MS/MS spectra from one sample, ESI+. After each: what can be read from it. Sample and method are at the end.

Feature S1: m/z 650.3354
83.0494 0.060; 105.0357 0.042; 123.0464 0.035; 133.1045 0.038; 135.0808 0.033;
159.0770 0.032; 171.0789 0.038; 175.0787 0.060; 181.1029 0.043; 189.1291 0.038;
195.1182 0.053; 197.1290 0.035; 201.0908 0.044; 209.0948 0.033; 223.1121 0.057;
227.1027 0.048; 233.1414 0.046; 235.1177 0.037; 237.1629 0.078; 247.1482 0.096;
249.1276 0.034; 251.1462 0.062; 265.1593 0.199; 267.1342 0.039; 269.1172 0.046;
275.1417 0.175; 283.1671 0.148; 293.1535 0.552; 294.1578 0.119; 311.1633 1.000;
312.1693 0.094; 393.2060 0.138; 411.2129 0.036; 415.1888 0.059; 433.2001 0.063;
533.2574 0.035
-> Ion formula probably C35H49NNaO9+. Another ion of the same compound would help confirm this. RT 10.7 min.

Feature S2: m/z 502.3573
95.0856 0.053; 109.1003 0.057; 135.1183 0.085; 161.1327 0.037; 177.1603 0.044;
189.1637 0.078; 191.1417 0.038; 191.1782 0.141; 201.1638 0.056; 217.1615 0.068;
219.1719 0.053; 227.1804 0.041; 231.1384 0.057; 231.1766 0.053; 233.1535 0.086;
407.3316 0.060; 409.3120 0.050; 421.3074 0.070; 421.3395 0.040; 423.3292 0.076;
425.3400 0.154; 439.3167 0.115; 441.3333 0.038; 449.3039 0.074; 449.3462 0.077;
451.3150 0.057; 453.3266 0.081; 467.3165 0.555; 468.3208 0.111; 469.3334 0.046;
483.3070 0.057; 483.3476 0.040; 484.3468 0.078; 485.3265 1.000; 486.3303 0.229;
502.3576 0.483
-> Fragments: 485.3265 C30H45O5+, 467.3165 C30H43O4+, 425.3400 C29H45O2+. Ion C30H48NO5+, likely [M+NH4]+ of C30H44O5; structure open. RT 10.4 min.

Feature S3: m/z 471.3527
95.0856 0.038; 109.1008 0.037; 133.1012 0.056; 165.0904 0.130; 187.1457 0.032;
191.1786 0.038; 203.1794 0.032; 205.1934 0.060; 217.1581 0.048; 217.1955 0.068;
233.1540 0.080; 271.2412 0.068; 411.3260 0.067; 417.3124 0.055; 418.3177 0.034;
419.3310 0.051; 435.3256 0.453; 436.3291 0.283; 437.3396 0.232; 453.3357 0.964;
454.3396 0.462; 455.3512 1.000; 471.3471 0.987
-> Ion C30H47O4+, likely [M+H]+ of C30H46O4; structure open. RT 10.6 min.

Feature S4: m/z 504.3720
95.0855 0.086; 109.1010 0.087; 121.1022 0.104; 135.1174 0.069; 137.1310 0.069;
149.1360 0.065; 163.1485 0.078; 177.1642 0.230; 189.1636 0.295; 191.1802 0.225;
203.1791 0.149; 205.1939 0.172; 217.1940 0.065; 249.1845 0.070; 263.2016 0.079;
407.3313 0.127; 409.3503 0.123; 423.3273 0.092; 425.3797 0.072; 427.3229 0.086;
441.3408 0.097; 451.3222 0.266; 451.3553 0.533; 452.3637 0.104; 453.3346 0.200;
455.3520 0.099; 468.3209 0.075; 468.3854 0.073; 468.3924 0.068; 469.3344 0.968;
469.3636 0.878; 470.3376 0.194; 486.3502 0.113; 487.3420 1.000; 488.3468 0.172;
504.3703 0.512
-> Ion formula probably C30H50NO5+. RT 10.9 min.

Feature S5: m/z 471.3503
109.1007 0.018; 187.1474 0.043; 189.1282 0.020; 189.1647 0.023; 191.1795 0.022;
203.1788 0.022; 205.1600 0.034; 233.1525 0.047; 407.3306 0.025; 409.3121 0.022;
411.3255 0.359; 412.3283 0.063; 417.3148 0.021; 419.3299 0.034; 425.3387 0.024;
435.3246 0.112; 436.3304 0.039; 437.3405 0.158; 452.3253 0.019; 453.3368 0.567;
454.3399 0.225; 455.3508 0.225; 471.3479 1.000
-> Assigned ions: 453.3368 C30H45O3+, 435.3246 C30H43O2+, 411.3255 C28H43O2+, 233.1525 C15H21O2+. Ion C30H47O4+, likely [M+H]+ of C30H46O4; structure open. RT 10.4 min.

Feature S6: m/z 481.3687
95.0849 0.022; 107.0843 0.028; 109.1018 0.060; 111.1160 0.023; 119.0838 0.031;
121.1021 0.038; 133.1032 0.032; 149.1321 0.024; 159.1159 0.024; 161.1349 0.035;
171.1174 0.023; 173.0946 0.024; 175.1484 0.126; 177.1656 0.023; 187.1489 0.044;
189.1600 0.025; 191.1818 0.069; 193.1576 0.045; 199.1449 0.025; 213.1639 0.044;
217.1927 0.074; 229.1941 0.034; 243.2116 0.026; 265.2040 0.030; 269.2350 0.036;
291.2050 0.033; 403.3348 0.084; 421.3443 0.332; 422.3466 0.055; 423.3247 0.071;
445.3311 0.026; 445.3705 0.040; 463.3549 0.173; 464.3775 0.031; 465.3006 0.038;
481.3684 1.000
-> Composition C32H49O3+; not identified further. This scan alone may not settle the call. RT 10.7 min.

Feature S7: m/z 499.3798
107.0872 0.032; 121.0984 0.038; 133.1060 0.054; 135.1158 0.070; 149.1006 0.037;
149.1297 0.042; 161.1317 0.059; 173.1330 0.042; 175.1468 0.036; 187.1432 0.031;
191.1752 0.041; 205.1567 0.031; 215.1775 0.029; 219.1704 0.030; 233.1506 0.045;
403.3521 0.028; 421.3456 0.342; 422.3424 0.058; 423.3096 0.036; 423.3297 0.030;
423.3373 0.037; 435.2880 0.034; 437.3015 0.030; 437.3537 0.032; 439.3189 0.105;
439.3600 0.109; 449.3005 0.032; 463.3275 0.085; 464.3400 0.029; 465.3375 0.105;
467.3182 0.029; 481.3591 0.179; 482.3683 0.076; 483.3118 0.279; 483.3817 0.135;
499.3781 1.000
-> Ion formula probably C32H51O4+. RT 10.3 min.

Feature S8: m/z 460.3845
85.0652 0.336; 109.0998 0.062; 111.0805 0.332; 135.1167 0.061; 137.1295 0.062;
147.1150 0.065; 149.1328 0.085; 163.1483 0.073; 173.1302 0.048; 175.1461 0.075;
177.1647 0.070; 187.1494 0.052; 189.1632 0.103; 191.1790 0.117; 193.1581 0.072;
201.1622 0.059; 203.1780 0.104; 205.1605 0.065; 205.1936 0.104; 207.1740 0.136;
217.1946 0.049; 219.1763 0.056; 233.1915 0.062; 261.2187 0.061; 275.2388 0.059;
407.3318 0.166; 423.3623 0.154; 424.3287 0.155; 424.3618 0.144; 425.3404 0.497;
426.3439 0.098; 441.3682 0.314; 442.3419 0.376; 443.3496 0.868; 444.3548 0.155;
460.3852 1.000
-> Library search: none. No confident formula. Neutral losses: 2 H2O to 424.3618. By mass alone: 85.0652 C5H9O+. RT 10.4 min.

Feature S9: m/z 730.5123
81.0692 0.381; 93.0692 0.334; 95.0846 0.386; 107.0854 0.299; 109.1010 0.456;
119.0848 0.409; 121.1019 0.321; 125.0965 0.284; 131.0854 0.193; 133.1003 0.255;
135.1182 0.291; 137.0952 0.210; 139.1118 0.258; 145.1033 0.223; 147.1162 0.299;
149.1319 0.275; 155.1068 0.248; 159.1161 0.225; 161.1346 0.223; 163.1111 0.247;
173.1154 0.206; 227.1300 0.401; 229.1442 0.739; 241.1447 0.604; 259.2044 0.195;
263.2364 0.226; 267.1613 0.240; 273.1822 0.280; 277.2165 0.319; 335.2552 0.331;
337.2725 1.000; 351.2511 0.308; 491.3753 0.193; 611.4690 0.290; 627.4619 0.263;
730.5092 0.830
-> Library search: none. No confident formula. By mass alone: 159.1161 C12H15+, 147.1162 C11H15+, 125.0965 C8H13O+, 119.0848 C9H11+, 109.1010 C8H13+, 107.0854 C8H11+, 93.0692 C7H9+, 81.0692 C6H9+. RT 10.9 min.

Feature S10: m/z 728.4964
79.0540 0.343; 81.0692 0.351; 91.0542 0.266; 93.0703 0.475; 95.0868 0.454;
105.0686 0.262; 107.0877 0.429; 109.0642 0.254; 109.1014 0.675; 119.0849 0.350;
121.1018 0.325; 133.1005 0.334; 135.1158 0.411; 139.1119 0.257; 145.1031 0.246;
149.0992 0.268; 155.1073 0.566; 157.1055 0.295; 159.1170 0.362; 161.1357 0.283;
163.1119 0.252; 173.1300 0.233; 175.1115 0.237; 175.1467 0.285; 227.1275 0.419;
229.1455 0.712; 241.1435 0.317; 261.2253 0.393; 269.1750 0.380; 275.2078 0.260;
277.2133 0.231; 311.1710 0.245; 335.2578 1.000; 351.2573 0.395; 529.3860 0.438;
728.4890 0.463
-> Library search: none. No confident formula. By mass alone: 159.1170 C12H15+, 155.1073 C9H15O2+, 119.0849 C9H11+, 109.1014 C8H13+, 93.0703 C7H9+, 91.0542 C7H7+, 81.0692 C6H9+, 79.0540 C6H7+. Possible markers: 91.0542 (benzyl or tropylium). RT 10.5 min.

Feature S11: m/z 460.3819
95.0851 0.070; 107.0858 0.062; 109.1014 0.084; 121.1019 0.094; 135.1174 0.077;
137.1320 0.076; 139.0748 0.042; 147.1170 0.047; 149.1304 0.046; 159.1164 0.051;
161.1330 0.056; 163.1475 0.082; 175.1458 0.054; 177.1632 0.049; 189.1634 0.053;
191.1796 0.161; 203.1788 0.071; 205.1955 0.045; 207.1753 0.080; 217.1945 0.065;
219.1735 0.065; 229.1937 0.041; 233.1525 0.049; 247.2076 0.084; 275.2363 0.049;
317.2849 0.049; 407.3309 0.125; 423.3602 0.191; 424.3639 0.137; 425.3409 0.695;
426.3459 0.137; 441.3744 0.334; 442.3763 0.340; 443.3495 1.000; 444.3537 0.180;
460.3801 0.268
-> Composition C29H50NO3+; not identified further. This scan alone may not settle the call. RT 10.8 min.

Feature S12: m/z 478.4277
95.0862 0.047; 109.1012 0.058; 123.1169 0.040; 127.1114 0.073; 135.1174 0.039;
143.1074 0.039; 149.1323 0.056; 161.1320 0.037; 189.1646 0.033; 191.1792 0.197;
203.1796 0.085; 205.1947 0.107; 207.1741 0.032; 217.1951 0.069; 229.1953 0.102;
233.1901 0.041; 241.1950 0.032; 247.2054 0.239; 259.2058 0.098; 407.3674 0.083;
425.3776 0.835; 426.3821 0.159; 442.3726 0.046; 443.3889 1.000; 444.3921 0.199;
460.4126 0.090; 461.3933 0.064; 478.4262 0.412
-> Tentatively Cabraleadiol, CC(C)(O)C1CCC(C)(C2CCC3(C)C2CCC2C4(C)CCC(O)C(C)(C)C4CCC23C)O1 or a related isomer (C30H52O3, [M+NH4]+). RT 10.3 min.
Chance of each structure for C30H52O3 [M+NH4]+: Cabraleadiol, CC(C)(O)C1CCC(C)(C2CCC3(C)C2CCC2C4(C)CCC(O)C(C)(C)C4CCC23C)O1 (14%) | C=C(CCC(O)C(C)(C)O)C1CCC2(C)C1CCC1C3(C)CCC(O)C(C)(C)C3CCC12C (4%) | Protopanaxadiol, CC(C)=CCCC(C)(O)C1CCC2(C)C1C(O)CC1C3(C)CCC(O)C(C)(C)C3CCC12C (3%) | none of these (79%)

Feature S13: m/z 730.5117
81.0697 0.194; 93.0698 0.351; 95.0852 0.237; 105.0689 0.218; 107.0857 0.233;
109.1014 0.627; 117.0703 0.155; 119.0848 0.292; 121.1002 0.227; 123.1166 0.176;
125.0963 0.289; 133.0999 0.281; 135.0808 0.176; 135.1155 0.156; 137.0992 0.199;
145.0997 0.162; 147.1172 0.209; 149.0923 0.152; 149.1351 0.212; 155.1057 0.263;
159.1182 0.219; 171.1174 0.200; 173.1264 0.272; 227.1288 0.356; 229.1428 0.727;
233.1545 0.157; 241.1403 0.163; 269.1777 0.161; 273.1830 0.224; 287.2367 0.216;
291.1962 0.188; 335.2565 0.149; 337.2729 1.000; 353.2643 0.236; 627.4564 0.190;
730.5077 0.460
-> Ion formula probably C39H72NO11+. This spectrum alone may not be enough to confirm it. RT 10.8 min.

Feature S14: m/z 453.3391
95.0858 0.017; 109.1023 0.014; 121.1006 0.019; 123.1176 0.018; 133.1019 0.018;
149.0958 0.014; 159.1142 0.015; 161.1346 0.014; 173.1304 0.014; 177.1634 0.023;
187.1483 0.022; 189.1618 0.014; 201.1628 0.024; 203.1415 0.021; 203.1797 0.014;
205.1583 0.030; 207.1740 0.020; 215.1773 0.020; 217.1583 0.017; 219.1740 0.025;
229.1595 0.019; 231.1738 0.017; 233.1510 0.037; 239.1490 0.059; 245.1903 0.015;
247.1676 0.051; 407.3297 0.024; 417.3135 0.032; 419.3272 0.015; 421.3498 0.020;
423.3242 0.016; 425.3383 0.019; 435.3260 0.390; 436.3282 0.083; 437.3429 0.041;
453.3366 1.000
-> Ion C30H45O3+, likely [M+H]+ of C30H44O3; structure open. Likely class: Prenol lipids. RT 10.5 min.

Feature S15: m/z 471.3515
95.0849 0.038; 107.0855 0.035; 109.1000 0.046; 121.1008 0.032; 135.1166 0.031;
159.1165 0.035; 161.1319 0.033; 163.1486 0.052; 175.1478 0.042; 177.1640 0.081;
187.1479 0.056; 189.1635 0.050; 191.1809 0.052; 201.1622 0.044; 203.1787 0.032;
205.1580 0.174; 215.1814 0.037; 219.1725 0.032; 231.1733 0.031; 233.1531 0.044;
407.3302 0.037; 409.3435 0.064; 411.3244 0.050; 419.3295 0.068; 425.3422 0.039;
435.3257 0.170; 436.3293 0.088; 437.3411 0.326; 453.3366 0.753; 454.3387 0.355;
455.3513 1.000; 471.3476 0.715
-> Ion C30H47O4+, likely [M+H]+ of C30H46O4; structure open. RT 10.5 min.

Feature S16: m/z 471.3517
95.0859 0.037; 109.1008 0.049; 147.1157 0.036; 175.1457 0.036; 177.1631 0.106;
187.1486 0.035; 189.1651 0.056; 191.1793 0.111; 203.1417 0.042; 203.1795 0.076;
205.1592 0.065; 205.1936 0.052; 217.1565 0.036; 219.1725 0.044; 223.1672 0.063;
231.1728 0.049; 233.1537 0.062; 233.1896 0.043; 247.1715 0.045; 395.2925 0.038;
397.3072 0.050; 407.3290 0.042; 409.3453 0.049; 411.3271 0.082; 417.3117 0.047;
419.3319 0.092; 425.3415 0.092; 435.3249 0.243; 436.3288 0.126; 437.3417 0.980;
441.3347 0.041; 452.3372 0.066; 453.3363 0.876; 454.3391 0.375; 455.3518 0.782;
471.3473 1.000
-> Fragment formulas: 453.3363 C30H45O3+, 435.3249 C30H43O2+, 425.3415 C29H45O2+, 177.1631 C13H21+. Ion C30H47O4+, likely [M+H]+ of C30H46O4; structure open. RT 10.8 min.

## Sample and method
Source given for the study: eudicotyledons
Instrument: Maxis II q-TOF
Preparation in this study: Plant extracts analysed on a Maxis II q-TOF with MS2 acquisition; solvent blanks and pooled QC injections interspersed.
Dataset: Various plant parts
Keywords: Euphorbia, LC-MS
Repository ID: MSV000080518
